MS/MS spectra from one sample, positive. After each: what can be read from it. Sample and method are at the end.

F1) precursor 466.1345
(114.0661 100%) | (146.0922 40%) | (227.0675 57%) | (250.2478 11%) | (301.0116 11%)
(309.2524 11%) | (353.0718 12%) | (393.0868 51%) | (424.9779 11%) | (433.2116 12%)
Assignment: Low-mass fragments fit 146.0922 C5H12N3O2+, 114.0661 C4H8N3O+. Observed at 2.4 min.

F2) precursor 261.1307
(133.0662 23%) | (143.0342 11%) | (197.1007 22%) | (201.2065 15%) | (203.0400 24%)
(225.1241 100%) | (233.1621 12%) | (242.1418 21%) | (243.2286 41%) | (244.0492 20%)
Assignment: Ion formula C10H22NaO6+; adduct and structure open. Another ion of the same compound would help confirm this. Observed at 2.5 min.

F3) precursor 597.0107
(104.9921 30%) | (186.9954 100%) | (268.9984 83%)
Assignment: Probably not a sample metabolite as such: salt cluster ion, C14H21O14Na8+. Observed at 2.5 min.

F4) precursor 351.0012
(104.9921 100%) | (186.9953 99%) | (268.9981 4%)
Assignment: Probably not a sample metabolite as such: salt cluster ion, C8H12O8Na5+. Observed at 2.5 min.

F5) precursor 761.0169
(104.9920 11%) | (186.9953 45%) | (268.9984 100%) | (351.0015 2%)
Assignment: Probably not a sample metabolite as such: salt cluster ion, C18H27O18Na10+. Observed at 2.5 min.

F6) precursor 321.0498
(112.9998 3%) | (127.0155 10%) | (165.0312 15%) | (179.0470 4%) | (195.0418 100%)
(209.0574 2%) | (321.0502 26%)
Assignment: Candidate ion formulas, none certain: C8H19O9P2+ (score 0.62, explains 100%). If right, neutral C8H18O9P2, [M+H]+. If C8H19O9P2+: peaks explained: 195.0418 C6H12O5P+, 165.0312 C5H10O4P+, 127.0155 C2H8O4P+. Observed at 2.6 min.

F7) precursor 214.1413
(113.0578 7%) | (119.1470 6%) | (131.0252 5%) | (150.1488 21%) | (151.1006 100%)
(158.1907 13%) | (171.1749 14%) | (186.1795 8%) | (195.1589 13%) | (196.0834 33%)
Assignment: Unknown. Observed at 2.8 min.

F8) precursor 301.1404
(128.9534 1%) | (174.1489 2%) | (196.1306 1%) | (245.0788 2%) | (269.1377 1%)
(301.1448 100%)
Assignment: Mass differences fit C4H8 to 245.0788. Low-mass fragments fit 174.1489 C9H20NO2+. Observed at 2.8 min.

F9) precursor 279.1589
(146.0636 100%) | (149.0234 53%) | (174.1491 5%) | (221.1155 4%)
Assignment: Ion formula C16H23O4+; adduct and structure open. This scan alone may not settle the call. Observed at 2.8 min.

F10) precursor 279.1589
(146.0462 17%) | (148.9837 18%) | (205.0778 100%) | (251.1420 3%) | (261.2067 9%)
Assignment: Ion formula C16H23O4+; adduct and structure open. This scan alone may not settle the call. Much of the strong signal is not assigned to this ion. Observed at 2.8 min.

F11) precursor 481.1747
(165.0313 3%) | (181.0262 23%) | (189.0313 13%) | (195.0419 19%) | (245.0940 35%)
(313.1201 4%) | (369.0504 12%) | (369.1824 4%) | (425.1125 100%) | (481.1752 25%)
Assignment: Candidate ion formulas, none certain: C20H35O9P2+ (score 0.33, explains 100%); C25H31NaO6P+ (score 0.14, explains 100%). Mass differences fit C4H8 to 425.1125. Observed at 2.9 min.

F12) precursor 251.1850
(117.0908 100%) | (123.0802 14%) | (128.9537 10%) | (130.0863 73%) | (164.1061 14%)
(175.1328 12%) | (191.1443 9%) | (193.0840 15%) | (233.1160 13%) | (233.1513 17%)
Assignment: Low-mass fragments fit 117.0908 C6H13O2+. Observed at 2.9 min.

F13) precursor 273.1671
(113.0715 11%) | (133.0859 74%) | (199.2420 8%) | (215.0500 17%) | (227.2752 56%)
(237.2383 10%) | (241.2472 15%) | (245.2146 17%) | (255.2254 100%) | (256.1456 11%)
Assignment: Low-mass fragments fit 133.0859 C6H13O3+. Commonly read as 133.0859 (polyethylene glycol unit), though other structures fit. Observed at 2.9 min.

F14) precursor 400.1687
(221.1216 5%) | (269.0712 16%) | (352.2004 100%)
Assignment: Ion formula probably C21H26N3O3S+. Observed at 2.9 min.

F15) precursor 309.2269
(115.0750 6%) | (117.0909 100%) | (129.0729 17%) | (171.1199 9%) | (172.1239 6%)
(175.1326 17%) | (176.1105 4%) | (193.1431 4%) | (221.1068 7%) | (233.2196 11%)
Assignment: C15H33O6+; most likely C15H32O6 as [M+H]+. No structure assigned. Observed at 2.9 min.
Ranked candidates for C15H32O6 [M+H]+: PPG (5), CC(O)COC(C)COC(C)COC(C)COC(C)CO, p=0.08; OCCCOCCCOCCCOCCCOCCCO, p=0.07; something else, p=0.85
Fragment ions: 115.0750 C6H11O2+; 117.0909 C6H13O2+; 175.1326 C9H19O3+

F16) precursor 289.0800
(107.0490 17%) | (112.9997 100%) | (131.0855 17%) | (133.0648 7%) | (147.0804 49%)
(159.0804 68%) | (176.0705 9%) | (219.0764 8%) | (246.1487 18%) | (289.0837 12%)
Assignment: Low-mass fragments fit 131.0855 C10H11+, 107.0490 C7H7O+. Observed at 3.0 min.

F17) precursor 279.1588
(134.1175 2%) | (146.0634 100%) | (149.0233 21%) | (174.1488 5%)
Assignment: Ion formula C16H23O4+; adduct and structure open. This scan alone may not settle the call. Much of the strong signal is not assigned to this ion. Observed at 3.0 min.

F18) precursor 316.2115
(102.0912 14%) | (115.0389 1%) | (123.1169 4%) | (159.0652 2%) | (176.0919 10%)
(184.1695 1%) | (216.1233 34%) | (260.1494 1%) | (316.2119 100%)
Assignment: Tentatively COC(=O)CCC(=O)OCCN1C(C)(C)CC(O)CC1(C)C (C16H29NO5, [M+H]+). Observed at 3.1 min.
Ranked candidates for C16H29NO5 [M+H]+: COC(=O)CCC(=O)OCCN1C(C)(C)CC(O)CC1(C)C, p=0.64; C=C(CC(=O)OC)OOCCN1C(C)(C)CC(O)CC1(C)C, p=0.06; COC(=O)CCC(=O)OCCN1C(C)(C)CCC(O)C1(C)C, p=0.03; something else, p=0.27
Fragment ions: 102.0912 C5H12NO+; 123.1169 C9H15+; 159.0652 C7H11O4+; 176.0919 C7H14NO4+; 216.1233 C10H18NO4+; 316.2119 C16H30NO5+ (precursor)

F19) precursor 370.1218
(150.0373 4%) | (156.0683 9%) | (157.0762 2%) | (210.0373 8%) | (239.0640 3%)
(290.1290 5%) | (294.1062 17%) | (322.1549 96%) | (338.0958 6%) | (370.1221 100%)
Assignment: Candidate ion formulas, none certain: C19H20N3O3S+ (score 0.84, explains 97%). If right, neutral C19H19N3O3S, [M+H]+. If C19H20N3O3S+: fragments: 338.0958 C18H16N3O2S+, 322.1549 C19H20N3O2+, 294.1062 C17H16N3S+, 290.1290 C18H16N3O+, 210.0373 C13H8NS+. Observed at 3.2 min.

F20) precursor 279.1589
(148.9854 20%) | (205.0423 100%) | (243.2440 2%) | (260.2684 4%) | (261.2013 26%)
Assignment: Ion formula C16H23O4+; adduct and structure open. This scan alone may not settle the call. Much of the strong signal is not assigned to this ion. Observed at 3.2 min.

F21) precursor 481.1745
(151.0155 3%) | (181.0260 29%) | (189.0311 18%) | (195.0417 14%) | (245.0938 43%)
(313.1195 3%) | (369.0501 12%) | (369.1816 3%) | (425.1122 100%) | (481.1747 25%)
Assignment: Candidate ion formulas, none certain: C20H35O9P2+ (score 0.43, explains 100%); C25H31NaO6P+ (score 0.18, explains 100%). Mass differences fit C4H8 to 425.1122. Observed at 3.2 min.

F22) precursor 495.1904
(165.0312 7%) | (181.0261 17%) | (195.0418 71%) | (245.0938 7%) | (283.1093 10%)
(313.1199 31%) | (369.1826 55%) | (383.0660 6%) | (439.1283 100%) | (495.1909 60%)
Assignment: Candidate ion formulas, none certain: C21H37O9P2+ (score 0.79, explains 100%). If right, neutral C21H36O9P2, [M+H]+. If C21H37O9P2+: peaks explained: 439.1283 C17H29O9P2+, 383.0660 C13H21O9P2+, 369.1826 C19H30O5P+, 313.1199 C15H22O5P+, 283.1093 C14H20O4P+, 245.0938 C11H18O4P+, 195.0418 C6H12O5P+, 181.0261 C5H10O5P+, 165.0312 C5H10O4P+. Mass differences fit C4H8 to 439.1283. Observed at 3.2 min.

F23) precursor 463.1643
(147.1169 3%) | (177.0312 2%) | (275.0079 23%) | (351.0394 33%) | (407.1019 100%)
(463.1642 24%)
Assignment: Candidate ion formulas, none certain: C20H33O8P2+ (score 0.22, explains 100%). Mass differences fit C4H8 to 407.1019. Observed at 3.3 min.

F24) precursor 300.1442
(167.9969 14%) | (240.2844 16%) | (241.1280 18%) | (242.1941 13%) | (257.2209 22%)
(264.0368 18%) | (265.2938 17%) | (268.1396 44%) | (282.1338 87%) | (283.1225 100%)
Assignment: Mass differences fit H2O to 282.1338. Observed at 3.4 min.

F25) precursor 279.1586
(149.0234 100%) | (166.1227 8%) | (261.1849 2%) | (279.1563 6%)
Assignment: C16H23O4+; most likely C16H22O4 as [M+H]+. No structure assigned. Class: Benzene and substituted derivatives. Observed at 3.4 min.
Ranked candidates for C16H22O4 [M+H]+: Dibutyl phthalate, CCCCOC(=O)c1ccccc1C(=O)OCCCC, p=0.23; Diisobutyl phthalate, CC(C)COC(=O)c1ccccc1C(=O)OCC(C)C, p=0.10; Octyl hydrogen phthalate, CCCCCCCCOC(=O)c1ccccc1C(=O)O, p=0.06; something else, p=0.61
Fragment ions: 149.0234 C8H5O3+; 279.1563 C16H23O4+ (precursor)

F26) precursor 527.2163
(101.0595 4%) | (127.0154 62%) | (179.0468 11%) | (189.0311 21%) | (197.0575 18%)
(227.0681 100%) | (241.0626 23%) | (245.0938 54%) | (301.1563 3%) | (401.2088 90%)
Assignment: C22H41O10P2+; most likely C22H40O10P2 as [M+H]+. No structure assigned. Observed at 3.4 min.
Ranked candidates for C22H40O10P2 [M+H]+: COP(=O)(OC)OCC(CO)(CO)COP(=O)(OC)Oc1ccc(C(C)(C)C)cc1C(C)(C)C (in silico), p=0.14; something else, p=0.86
Fragment ions: 101.0595 C5H9O2+; 127.0154 C2H8O4P+; 179.0468 C6H12O4P+; 189.0311 C7H10O4P+; 197.0575 C6H14O5P+; 227.0681 C7H16O6P+; 241.0626 C11H14O4P+; 245.0938 C11H18O4P+; 401.2088 C20H34O6P+

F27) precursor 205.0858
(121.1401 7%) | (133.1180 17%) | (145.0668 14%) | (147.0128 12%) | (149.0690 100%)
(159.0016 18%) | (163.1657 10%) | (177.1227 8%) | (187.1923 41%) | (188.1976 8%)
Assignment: Ion formula probably C12H13O3+. This scan alone may not settle the call. Much of the strong signal is not assigned to this ion. Observed at 3.5 min.

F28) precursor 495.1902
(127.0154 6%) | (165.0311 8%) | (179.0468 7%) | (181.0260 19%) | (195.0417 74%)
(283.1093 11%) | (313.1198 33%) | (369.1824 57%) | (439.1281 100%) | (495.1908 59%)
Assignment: Candidate ion formulas, none certain: C21H37O9P2+ (score 0.82, explains 100%). If right, neutral C21H36O9P2, [M+H]+. If C21H37O9P2+: fragment formulas: 439.1281 C17H29O9P2+, 369.1824 C19H30O5P+, 313.1198 C15H22O5P+, 283.1093 C14H20O4P+, 195.0417 C6H12O5P+, 181.0260 C5H10O5P+, 179.0468 C6H12O4P+, 165.0311 C5H10O4P+, 127.0154 C2H8O4P+. Mass differences fit C4H8 to 439.1281. Observed at 3.6 min.

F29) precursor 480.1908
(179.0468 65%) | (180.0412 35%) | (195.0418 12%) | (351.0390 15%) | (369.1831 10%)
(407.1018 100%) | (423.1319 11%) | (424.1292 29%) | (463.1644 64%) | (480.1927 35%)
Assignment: Mass differences fit NH3 to 463.1644, C4H8 to 424.1292. Observed at 3.7 min.

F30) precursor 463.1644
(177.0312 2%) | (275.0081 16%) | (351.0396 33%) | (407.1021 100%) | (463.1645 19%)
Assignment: Candidate ion formulas, none certain: C20H33O8P2+ (score 0.17, explains 100%). Mass differences fit C4H8 to 407.1021. Observed at 3.7 min.

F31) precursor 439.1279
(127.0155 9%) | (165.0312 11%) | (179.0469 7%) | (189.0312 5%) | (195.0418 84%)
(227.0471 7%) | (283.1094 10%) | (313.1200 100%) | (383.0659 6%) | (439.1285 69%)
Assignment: Candidate ion formulas, none certain: C17H29O9P2+ (score 0.40, explains 100%); C22H25NaO6P+ (score 0.23, explains 100%). Observed at 3.7 min.

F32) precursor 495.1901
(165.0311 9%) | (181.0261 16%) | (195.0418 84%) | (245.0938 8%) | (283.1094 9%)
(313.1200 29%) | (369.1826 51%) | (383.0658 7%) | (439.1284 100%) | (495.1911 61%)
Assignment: Candidate ion formulas, none certain: C21H37O9P2+ (score 0.82, explains 100%). If right, neutral C21H36O9P2, [M+H]+. If C21H37O9P2+: peaks explained: 439.1284 C17H29O9P2+, 383.0658 C13H21O9P2+, 369.1826 C19H30O5P+, 313.1200 C15H22O5P+, 283.1094 C14H20O4P+, 245.0938 C11H18O4P+, 195.0418 C6H12O5P+, 181.0261 C5H10O5P+, 165.0311 C5H10O4P+. Mass differences fit C4H8 to 439.1284. Observed at 3.8 min.

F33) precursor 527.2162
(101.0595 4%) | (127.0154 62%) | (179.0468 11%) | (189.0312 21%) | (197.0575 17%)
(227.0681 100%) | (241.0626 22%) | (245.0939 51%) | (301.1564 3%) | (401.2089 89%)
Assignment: C22H41O10P2+; most likely C22H40O10P2 as [M+H]+. No structure assigned. Observed at 3.8 min.
Ranked candidates for C22H40O10P2 [M+H]+: COP(=O)(OC)OCC(CO)(CO)COP(=O)(OC)Oc1ccc(C(C)(C)C)cc1C(C)(C)C (in silico), p=0.14; something else, p=0.86
Fragment ions: 101.0595 C5H9O2+; 127.0154 C2H8O4P+; 179.0468 C6H12O4P+; 189.0312 C7H10O4P+; 197.0575 C6H14O5P+; 227.0681 C7H16O6P+; 241.0626 C11H14O4P+; 245.0939 C11H18O4P+; 401.2089 C20H34O6P+

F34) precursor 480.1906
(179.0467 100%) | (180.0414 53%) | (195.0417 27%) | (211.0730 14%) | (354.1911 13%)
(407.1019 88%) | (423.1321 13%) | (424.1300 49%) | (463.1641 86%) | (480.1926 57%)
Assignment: Mass differences fit NH3 to 463.1641, C4H8 to 424.1300. Observed at 3.8 min.

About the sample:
Instrument: LTQ Velos ETD
Sample: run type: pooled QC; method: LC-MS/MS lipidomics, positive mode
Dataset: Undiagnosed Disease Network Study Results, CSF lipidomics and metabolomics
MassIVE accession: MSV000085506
